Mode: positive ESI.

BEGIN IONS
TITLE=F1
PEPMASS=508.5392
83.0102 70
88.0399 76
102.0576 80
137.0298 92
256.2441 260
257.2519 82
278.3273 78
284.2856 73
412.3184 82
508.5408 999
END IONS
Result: Fragments with one fitting formula: 88.0399 C3H6NO2+. No confident formula. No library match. Elutes at 6.8 min.

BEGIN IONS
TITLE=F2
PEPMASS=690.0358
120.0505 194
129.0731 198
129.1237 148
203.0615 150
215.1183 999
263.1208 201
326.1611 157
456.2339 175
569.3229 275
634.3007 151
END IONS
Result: No confident formula. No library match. Elutes at 3.9 min.

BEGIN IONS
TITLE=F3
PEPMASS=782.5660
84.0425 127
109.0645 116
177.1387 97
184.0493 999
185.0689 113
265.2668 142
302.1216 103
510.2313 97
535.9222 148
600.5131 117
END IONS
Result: Tentatively the lipid PA 41:5 (C44H77O8P, [M+NH4]+). A better scan would help confirm this. Confidence 0.54. Elutes at 8.0 min.

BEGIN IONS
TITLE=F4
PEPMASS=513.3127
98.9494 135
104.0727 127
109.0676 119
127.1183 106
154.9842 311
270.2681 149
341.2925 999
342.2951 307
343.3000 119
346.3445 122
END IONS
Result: No confident formula. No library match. Elutes at 6.4 min.

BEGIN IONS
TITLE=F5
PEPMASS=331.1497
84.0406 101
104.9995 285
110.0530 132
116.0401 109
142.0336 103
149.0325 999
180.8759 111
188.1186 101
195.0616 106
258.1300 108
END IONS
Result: Tentative formulas, best first: C14H23N2O7+ (57% of fragment height). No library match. Elutes at 1.2 min.

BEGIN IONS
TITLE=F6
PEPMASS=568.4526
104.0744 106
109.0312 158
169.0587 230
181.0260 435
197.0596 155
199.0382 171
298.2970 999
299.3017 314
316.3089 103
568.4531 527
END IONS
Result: No confident formula. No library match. Elutes at 6.7 min.

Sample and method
Source: Homo sapiens
Instrument: maXis
Sample metadata: material: sputum; method: C18 reversed-phase, positive ESI, maXis qTOF
Title: Cross Sectional CF Sputum Samples
Accession: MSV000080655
